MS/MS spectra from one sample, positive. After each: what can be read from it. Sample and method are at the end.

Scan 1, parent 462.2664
strong (>30%): 126.0219 [C2H8NO3S+] 208.0635 [C7H14NO4S+] 209.1324 [C16H17+] 227.1433 [C16H19O+] 319.2420 [C24H31+] 337.2523 [C24H33O+] 462.2661 [precursor]
medium (5-30%): 81.0700 [C6H9+] 93.0699 [C7H9+] 107.0854 [C8H11+] 119.0853 [C9H11+] 133.1009 [C10H13+] 145.1010 [C11H13+] 147.1168 [C11H15+] 157.1013 [C12H13+] 159.1168 [C12H15+] 185.1326 [C14H17+] 199.1481 [C15H19+] 213.1637 [C16H21+] 225.1644 [C17H21+] 227.1785 [C17H23+] 241.1960 [C18H25+]
Annotation?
Best ion formula, uncertain: C26H40NO4S+. Confidence 0.64. Retention 4.3 min.

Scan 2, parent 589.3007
strong (>30%): 346.1911 [C22H24N3O+] 348.2066 [C22H26N3O+] 464.2183 [C26H30N3O5+] 465.2236
medium (5-30%): 91.9111 299.1399 [C17H19N2O3+] 301.1554 [C17H21N2O3+] 333.1838 [C23H25O2+] 392.1922 405.2037 [C21H29N2O6+] 406.2131 [C24H28N3O3+] 421.2358 589.3022 [precursor]
weak (<5%): 59.0512 104.1135 286.8485
Best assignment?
Likely formula C33H40N4O6 ([M+H]+, ion C33H41N4O6+). Class: Tetrapyrroles and derivatives. Confidence 0.83. Retention 4.3 min.
Possible structures for C33H40N4O6 [M+H]+ (probability): CC=C1C(=CC2=NC(=Cc3[nH]c(CC4NC(=O)C(CC)=C4C)c(C)c3CCC(=O)O)C(CCC(=O)O)=C2C)NC(=O)C1C (in silico) 0.10; other 0.90

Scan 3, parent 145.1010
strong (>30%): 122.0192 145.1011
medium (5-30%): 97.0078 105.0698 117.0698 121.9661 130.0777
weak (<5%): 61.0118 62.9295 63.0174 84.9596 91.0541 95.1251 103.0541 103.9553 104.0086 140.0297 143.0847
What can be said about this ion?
The ion is C11H13+. A better scan would help confirm this. Retention 4.4 min.

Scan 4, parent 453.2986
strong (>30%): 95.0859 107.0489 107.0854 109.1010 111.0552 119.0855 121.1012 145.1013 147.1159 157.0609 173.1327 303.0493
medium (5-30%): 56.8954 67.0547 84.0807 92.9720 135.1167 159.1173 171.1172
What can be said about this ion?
By mass alone: 173.1327 C13H17+, 171.1172 C13H15+, 159.1173 C12H15+, 157.0609 C6H9N2O3+, 145.1013 C11H13+, 135.1167 C10H15+, 121.1012 C9H13+, 119.0855 C9H11+, 111.0552 C5H7N2O+, 109.1010 C8H13+, 107.0854 C8H11+, 95.0859 C7H11+, 84.0807 C5H10N+, 67.0547 C5H7+. Possible markers: 84.0807 (lysine or pipecolate immonium). Retention 4.4 min.

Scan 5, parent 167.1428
strong (>30%): 69.0701 [C5H9+ (C6H10O lost)] 83.0855 [C6H11+ (C5H8O lost)] 84.9598 149.1325 [C11H17+ (H2O lost)] 167.1430 [precursor]
medium (5-30%): 55.0547 [C4H7+] 56.9652 67.0546 [C5H7+] 79.0544 [C6H7+ (C5H12O lost)] 81.0699 [C6H9+ (C5H10O lost)] 85.0649 [C5H9O+ (C6H10 lost)] 93.0700 [C7H9+ (C4H10O lost)] 95.0855 [C7H11+ (C4H8O lost)] 97.0646 [C6H9O+ (C5H10 lost)] 102.9700 107.0855 [C8H11+ (C3H8O lost)] 109.1011 [C8H13+ (C3H6O lost)] 111.0802 [C7H11O+ (C4H8 lost)] 120.9806 121.1010 [C9H13+ (C2H6O lost)] 123.1167 [C9H15+ (C2H4O lost)]
weak (<5%): 57.0339 [C3H5O+]
Which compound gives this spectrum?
The ion is C11H19O+. Confidence 1.00. Retention 4.4 min.

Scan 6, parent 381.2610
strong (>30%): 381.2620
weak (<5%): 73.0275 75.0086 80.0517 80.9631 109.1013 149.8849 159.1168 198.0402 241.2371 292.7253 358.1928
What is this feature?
Best ion formula, uncertain: C20H38NaO5+. A better scan would help confirm this. Retention 4.5 min.

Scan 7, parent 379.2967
strong (>30%): 72.0810 [C4H10N+] 379.2955 [precursor]
medium (5-30%): 67.0545 [C5H7+] 70.0656 [C4H8N+] 81.0698 [C6H9+] 95.0855 [C7H11+] 109.1010 [C8H13+] 344.2583 [C22H34NO2+ (H2O + NH3 lost)] 361.2855 [C22H37N2O2+ (H2O lost)] 362.2678 [C22H36NO3+ (NH3 lost)]
weak (<5%): 93.0699 [C7H9+] 97.0646 [C6H9O+] 119.0858 [C9H11+] 129.0697 [C10H9+] 131.0852 [C10H11+] 147.1165 [C11H15+] 171.1158 [C13H15+] 211.1466 227.1788 245.1888 [C17H25O+] 251.1797 [C19H23+] 361.2428
What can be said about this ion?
The ion is C22H39N2O3+. A better scan would help confirm this. Confidence 0.90. Retention 4.5 min.

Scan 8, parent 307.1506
strong (>30%): 307.1516 [precursor]
medium (5-30%): 81.0699 [C6H9+] 83.0857 [C6H11+] 93.0697 [C7H9+] 95.0490 [C6H7O+] 95.0853 [C7H11+] 109.1011 [C8H13+] 145.1010 [C11H13+] 149.1328 [C11H17+] 159.1166 [C12H15+] 185.1325 [C14H17+] 197.1316 211.1483 251.1780
weak (<5%): 67.0545 [C5H7+] 79.0536 [C6H7+] 90.0451 125.0425 229.0204 262.1195 275.1989 289.1802
Which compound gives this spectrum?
Best ion formula, uncertain: C15H24NaO5+. Confidence 0.55. Retention 4.5 min.

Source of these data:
Organism: Mus musculus
MS platform: Q Exactive
Strain: C57BL/6N
Method: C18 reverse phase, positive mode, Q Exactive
Treatment: vehicle (borate-buffered saline)
Latitude and longitude as deposited: 40.10 N, 107.25 W
Social defeat: SHC
Setting: chronic disruption of rhythms
Material: feces
Time: day 48
Study: ONR Primary - Stool
